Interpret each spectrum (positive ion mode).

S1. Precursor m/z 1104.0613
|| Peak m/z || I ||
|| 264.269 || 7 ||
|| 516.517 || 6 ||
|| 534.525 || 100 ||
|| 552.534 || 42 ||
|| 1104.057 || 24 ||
Best ion formula, uncertain: C70H139N2O6+. Some main peaks are unassigned, so the spectrum may be mixed. Retention 7.3 min.

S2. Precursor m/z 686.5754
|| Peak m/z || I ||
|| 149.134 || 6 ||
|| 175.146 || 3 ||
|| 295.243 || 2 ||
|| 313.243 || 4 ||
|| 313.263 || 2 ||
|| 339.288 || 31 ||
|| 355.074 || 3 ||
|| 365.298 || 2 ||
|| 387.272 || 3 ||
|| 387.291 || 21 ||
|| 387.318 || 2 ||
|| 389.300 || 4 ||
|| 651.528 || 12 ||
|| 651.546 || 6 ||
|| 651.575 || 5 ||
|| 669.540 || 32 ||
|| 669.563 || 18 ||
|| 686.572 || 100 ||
Ion formula C43H76NO5+; adduct and structure open. A better scan would help confirm this. Retention 7.8 min.

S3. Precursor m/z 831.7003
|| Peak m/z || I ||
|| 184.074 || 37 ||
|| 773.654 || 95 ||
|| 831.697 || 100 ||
Best ion formula, uncertain: C48H97NO7P+. The selected precursor is its M+1 isotope peak. Retention 7.6 min.

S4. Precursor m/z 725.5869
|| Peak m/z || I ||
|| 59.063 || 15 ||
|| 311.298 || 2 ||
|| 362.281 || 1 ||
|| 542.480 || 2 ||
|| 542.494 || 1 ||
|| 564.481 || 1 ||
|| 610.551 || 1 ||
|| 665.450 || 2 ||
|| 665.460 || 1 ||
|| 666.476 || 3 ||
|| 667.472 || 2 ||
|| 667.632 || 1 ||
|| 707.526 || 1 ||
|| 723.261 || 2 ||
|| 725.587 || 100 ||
Best ion formula, uncertain: C45H77N2O5+. Another ion of the same compound would help confirm this. Retention 7.6 min.

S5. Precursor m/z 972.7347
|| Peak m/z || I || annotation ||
|| 250.261 || 2 ||  ||
|| 262.255 || 4 || C18H32N+ ||
|| 264.270 || 7 || C18H34N+ ||
|| 612.595 || 4 || C38H78NO4+ ||
|| 612.611 || 2 ||  ||
|| 614.617 || 4 ||  ||
|| 630.618 || 73 || C42H80NO2+ ||
|| 648.624 || 14 ||  ||
|| 648.661 || 2 ||  ||
|| 778.634 || 2 ||  ||
|| 792.684 || 3 ||  ||
|| 810.665 || 3 ||  ||
|| 895.633 || 2 ||  ||
|| 912.615 || 4 ||  ||
|| 912.659 || 11 || C51H92O13+• ||
|| 954.725 || 80 || C54H100NO12+ ||
|| 972.735 || 100 || C54H102NO13+ (precursor) ||
Tentatively the lipid Hex2Cer 42:2;O2 (C54H101NO13, [M+H]+). Estimated probability 0.56. Retention 7.8 min.

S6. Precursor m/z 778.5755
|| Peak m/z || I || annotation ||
|| 294.317 || 2 ||  ||
|| 307.300 || 2 ||  ||
|| 361.274 || 6 || C23H37O3+ ||
|| 387.291 || 48 || C25H39O3+ ||
|| 389.310 || 1 ||  ||
|| 392.293 || 19 ||  ||
|| 418.307 || 5 || C22H45NO4P+ ||
|| 466.328 || 1 ||  ||
|| 510.299 || 4 || C27H45NO6P+ ||
|| 579.534 || 1 ||  ||
|| 637.556 || 24 || C43H73O3+ ||
|| 720.582 || 1 ||  ||
|| 760.566 || 2 || C45H79NO6P+ ||
|| 778.575 || 100 || C45H81NO7P+ (precursor) ||
Tentatively the lipid PE O-40:6 (C45H80NO7P, [M+H]+). Estimated probability 0.55. Retention 7.4 min.

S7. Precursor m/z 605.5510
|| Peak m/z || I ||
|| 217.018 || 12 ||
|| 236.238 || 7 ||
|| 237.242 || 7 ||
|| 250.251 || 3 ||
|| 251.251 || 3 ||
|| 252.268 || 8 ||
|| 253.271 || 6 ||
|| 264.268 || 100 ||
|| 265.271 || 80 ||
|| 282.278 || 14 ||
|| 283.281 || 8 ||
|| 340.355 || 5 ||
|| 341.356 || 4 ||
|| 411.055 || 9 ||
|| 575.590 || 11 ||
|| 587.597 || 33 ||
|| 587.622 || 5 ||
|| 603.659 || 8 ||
Ion formula C39H73O4+; adduct and structure open. Another ion of the same compound would help confirm this. Retention 8.5 min.

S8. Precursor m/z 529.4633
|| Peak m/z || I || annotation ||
|| 57.072 || 1 ||  ||
|| 119.050 || 1 ||  ||
|| 147.044 || 19 || C9H7O2+ ||
|| 165.055 || 30 || C9H9O3+ ||
|| 188.086 || 1 ||  ||
|| 203.109 || 13 ||  ||
|| 219.173 || 1 ||  ||
|| 221.118 || 31 || C13H17O3+ ||
|| 259.170 || 37 || C17H23O2+ ||
|| 277.180 || 6 || C17H25O3+ ||
|| 335.121 || 1 ||  ||
|| 335.142 || 1 ||  ||
|| 335.220 || 1 ||  ||
|| 417.325 || 1 ||  ||
|| 469.051 || 1 ||  ||
|| 473.399 || 18 || C31H53O3+ ||
|| 527.820 || 1 ||  ||
|| 529.461 || 100 || C35H61O3+ (precursor) ||
[M+H]+ of C35H60O3; a weak lead is CCCCCCCCCCCCCCCCCCOC(=O)C=Cc1cc(C(C)(C)C)c(O)c(C(C)(C)C)c1 or something close to it. Estimated probability 0.67. Retention 8.4 min.
Chance of each structure for C35H60O3 [M+H]+: CCCCCCCCCCCCCCCCCCOC(=O)C=Cc1cc(C(C)(C)C)c(O)c(C(C)(C)C)c1, p=0.67 | not listed, p=0.33

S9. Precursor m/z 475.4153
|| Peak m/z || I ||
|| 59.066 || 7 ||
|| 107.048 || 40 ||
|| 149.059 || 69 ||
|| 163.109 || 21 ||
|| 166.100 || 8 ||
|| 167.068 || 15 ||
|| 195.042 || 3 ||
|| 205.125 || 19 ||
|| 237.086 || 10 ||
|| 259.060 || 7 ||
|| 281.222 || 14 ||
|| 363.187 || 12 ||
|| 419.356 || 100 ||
Ion formula C31H55O3+; adduct and structure open. A better scan would help confirm this. Retention 8.3 min.

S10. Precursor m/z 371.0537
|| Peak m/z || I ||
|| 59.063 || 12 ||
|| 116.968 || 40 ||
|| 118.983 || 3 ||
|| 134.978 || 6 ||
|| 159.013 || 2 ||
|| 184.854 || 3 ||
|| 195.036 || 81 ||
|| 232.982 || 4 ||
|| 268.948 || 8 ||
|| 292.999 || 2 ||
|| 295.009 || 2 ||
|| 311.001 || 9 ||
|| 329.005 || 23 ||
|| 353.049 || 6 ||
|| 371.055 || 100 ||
Likely metal adduct ion. A better scan would help confirm this. Estimated probability 0.74. Retention 8.3 min.

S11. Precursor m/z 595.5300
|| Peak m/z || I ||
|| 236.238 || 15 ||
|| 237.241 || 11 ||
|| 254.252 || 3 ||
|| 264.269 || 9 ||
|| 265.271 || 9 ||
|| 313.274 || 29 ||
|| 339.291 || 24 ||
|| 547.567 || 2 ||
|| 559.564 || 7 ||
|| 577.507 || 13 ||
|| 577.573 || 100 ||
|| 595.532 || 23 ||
Best ion formula, uncertain: C37H71O5+. Some main peaks are unassigned, so the spectrum may be mixed. Retention 8.1 min.

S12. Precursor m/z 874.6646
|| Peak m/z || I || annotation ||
|| 184.073 || 15 || C5H15NO4P+ ||
|| 185.077 || 1 ||  ||
|| 601.511 || 1 ||  ||
|| 815.634 || 4 || C50H88O6P+ ||
|| 816.638 || 34 || C50H89O6P+• ||
|| 874.668 || 100 || C52H93NO7P+ (precursor) ||
Best ion formula, uncertain: C52H93NO7P+. A better scan would help confirm this. Estimated probability 0.73. Retention 7.7 min.

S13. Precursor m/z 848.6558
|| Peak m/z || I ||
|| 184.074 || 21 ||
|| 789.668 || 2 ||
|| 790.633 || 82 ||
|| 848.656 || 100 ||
Best ion formula, uncertain: C50H91NO7P+. A better scan would help confirm this. Retention 7.9 min.

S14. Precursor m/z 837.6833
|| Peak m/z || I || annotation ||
|| 654.617 || 13 ||  ||
|| 778.609 || 25 || C44H86NNaO6P+ ||
|| 837.682 || 100 || C47H95N2NaO6P+ (precursor) ||
Likely the lipid SM 42:1;O2 (C47H95N2O6P, [M+Na]+). Estimated probability 0.83. Retention 8.4 min.

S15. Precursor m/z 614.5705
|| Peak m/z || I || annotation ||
|| 313.274 || 16 || C19H37O3+ ||
|| 327.289 || 2 ||  ||
|| 341.305 || 19 || C21H41O3+ ||
|| 579.536 || 100 || C37H71O4+ ||
|| 597.548 || 3 ||  ||
|| 614.573 || 10 || C37H76NO5+ (precursor) ||
Best ion formula, uncertain: C37H76NO5+. Retention 8.5 min.

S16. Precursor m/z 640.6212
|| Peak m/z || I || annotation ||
|| 195.038 || 3 ||  ||
|| 253.089 || 2 ||  ||
|| 264.269 || 3 || C18H34N+ ||
|| 282.279 || 4 || C18H36NO+ ||
|| 300.289 || 5 || C18H38NO2+ ||
|| 318.303 || 4 || C18H40NO3+ ||
|| 339.290 || 3 || C21H39O3+ ||
|| 340.292 || 2 ||  ||
|| 340.355 || 3 ||  ||
|| 341.301 || 3 ||  ||
|| 371.054 || 8 ||  ||
|| 389.065 || 3 ||  ||
|| 565.083 || 4 ||  ||
|| 604.600 || 8 ||  ||
|| 605.545 || 15 ||  ||
|| 622.613 || 46 || C40H80NO3+ ||
|| 623.320 || 2 ||  ||
|| 640.621 || 100 || C40H82NO4+ (precursor) ||
Likely formula C40H81NO4 ([M+H]+, ion C40H82NO4+). Estimated probability 0.89. Retention 8.3 min.

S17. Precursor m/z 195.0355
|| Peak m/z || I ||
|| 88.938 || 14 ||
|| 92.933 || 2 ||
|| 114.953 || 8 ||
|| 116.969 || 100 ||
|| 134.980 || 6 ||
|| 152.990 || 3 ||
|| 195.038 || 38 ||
Likely inorganic or metal-containing ion. Estimated probability 0.80. Retention 8.2 min.

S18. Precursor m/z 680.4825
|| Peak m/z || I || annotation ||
|| 383.141 || 2 ||  ||
|| 439.204 || 7 || C26H32O4P+ ||
|| 495.266 || 24 || C30H40O4P+ ||
|| 551.328 || 33 || C34H48O4P+ ||
|| 607.391 || 48 || C38H56O4P+ ||
|| 663.452 || 100 || C42H64O4P+ ||
|| 680.479 || 12 || C42H67NO4P+ (precursor) ||
Likely Tris(2,4-di-tert-butylphenyl)phosphate, CC(C)(C)c1ccc(OP(=O)(Oc2ccc(C(C)(C)C)cc2C(C)(C)C)Oc2ccc(C(C)(C)C)cc2C(C)(C)C)c(C(C)(C)C)c1 or a close isomer (C42H63O4P, [M+NH4]+). Class: Organic phosphoric acids and derivatives. Estimated probability 0.78. Retention 7.7 min.
Chance of each structure for C42H63O4P [M+NH4]+: Tris(2,4-di-tert-butylphenyl)phosphate, CC(C)(C)c1ccc(OP(=O)(Oc2ccc(C(C)(C)C)cc2C(C)(C)C)Oc2ccc(C(C)(C)C)cc2C(C)(C)C)c(C(C)(C)C)c1, p=0.41 | tris(3,5-ditert-butylphenyl) phosphate, CC(C)(C)c1cc(OP(=O)(Oc2cc(C(C)(C)C)cc(C(C)(C)C)c2)Oc2cc(C(C)(C)C)cc(C(C)(C)C)c2)cc(C(C)(C)C)c1, p=0.04 | not listed, p=0.55

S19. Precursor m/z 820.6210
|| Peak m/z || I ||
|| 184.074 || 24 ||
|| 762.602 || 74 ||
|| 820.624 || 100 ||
Best ion formula, uncertain: C48H87NO7P+. A better scan would help confirm this. Retention 7.3 min.

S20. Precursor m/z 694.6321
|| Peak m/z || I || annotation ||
|| 100.113 || 5 || C6H14N+ ||
|| 579.535 || 100 || C37H71O4+ ||
|| 634.478 || 2 ||  ||
|| 694.635 || 13 || C43H84NO5+ (precursor) ||
Best ion formula, uncertain: C43H84NO5+. Estimated probability 0.70. Retention 8.1 min.

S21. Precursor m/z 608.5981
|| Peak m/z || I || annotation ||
|| 224.238 || 2 ||  ||
|| 236.238 || 30 || C16H30N+ ||
|| 250.254 || 17 || C17H32N+ ||
|| 254.248 || 4 ||  ||
|| 264.269 || 4 ||  ||
|| 268.262 || 3 ||  ||
|| 560.571 || 4 ||  ||
|| 572.577 || 10 || C39H74NO+ ||
|| 590.589 || 100 || C39H76NO2+ ||
|| 608.599 || 19 || C39H78NO3+ (precursor) ||
Tentatively the lipid Cer 39:1;O2 (C39H77NO3, [M+H]+). Estimated probability 0.62. Retention 8.4 min.

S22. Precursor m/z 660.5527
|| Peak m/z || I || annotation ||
|| 95.088 || 2 ||  ||
|| 133.098 || 3 ||  ||
|| 263.240 || 2 ||  ||
|| 287.251 || 4 ||  ||
|| 289.257 || 6 ||  ||
|| 311.254 || 4 ||  ||
|| 337.275 || 19 || C21H37O3+ ||
|| 337.290 || 5 || C25H37+ ||
|| 339.290 || 20 || C21H39O3+ ||
|| 361.276 || 7 || C23H37O3+ ||
|| 363.294 || 18 || C26H37N+• ||
|| 389.299 || 6 ||  ||
|| 522.593 || 6 ||  ||
|| 522.613 || 2 ||  ||
|| 625.519 || 61 || C41H69O4+ ||
|| 642.540 || 3 ||  ||
|| 643.531 || 74 || C41H71O5+ ||
|| 660.555 || 100 || C41H74NO5+ (precursor) ||
Best ion formula, uncertain: C41H74NO5+. A better scan would help confirm this. Estimated probability 0.84. Retention 7.6 min.

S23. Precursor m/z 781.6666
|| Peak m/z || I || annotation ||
|| 59.063 || 7 ||  ||
|| 184.074 || 2 || C9H12O4+• ||
|| 282.280 || 1 || C18H36NO+ ||
|| 404.315 || 1 || C25H42NO3+ ||
|| 598.496 || 4 ||  ||
|| 619.524 || 3 || C34H71N2O7+ ||
|| 630.618 || 2 || C42H80NO2+ ||
|| 644.582 || 1 || C38H78NO6+ ||
|| 661.505 || 1 ||  ||
|| 670.604 || 1 ||  ||
|| 721.532 || 4 ||  ||
|| 721.585 || 16 || C43H79NO7+• ||
|| 722.488 || 5 ||  ||
|| 722.555 || 2 ||  ||
|| 746.619 || 2 ||  ||
|| 751.641 || 2 ||  ||
|| 764.525 || 1 ||  ||
|| 781.668 || 100 || C46H89N2O7+ (precursor) ||
Best ion formula, uncertain: C46H89N2O7+. Another ion of the same compound would help confirm this. Estimated probability 0.58. Retention 8.5 min.

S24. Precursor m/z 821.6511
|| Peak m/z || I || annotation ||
|| 184.073 || 5 ||  ||
|| 185.076 || 1 ||  ||
|| 638.585 || 11 ||  ||
|| 761.427 || 1 ||  ||
|| 762.574 || 23 || C43H82NNaO6P+ ||
|| 763.603 || 29 || C44H85NaO6P+ ||
|| 819.004 || 2 ||  ||
|| 821.652 || 100 || C46H91N2NaO6P+ (precursor) ||
Likely the lipid SM 41:2;O2 (C46H91N2O6P, [M+Na]+). Estimated probability 0.90. Retention 7.8 min.

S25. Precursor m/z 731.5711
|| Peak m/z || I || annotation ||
|| 184.074 || 95 || C5H15NO4P+ ||
|| 294.323 || 4 ||  ||
|| 307.292 || 4 ||  ||
|| 309.303 || 3 ||  ||
|| 337.277 || 19 ||  ||
|| 338.277 || 45 ||  ||
|| 339.282 || 44 ||  ||
|| 340.284 || 24 || C20H38NO3+ ||
|| 390.279 || 3 ||  ||
|| 392.299 || 8 ||  ||
|| 393.294 || 22 ||  ||
|| 394.300 || 25 ||  ||
|| 395.299 || 15 ||  ||
|| 399.299 || 3 ||  ||
|| 463.312 || 3 ||  ||
|| 588.536 || 12 || C38H70NO3+ ||
|| 589.556 || 17 ||  ||
|| 590.556 || 100 ||  ||
Best ion formula, uncertain: C40H80N2O7P+. Estimated probability 0.59. Retention 7.4 min.

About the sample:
Organism or sample type: Homo sapiens
Material: fasted plasma
Method: positive mode QTOF
Clinical group: healthy control
Title: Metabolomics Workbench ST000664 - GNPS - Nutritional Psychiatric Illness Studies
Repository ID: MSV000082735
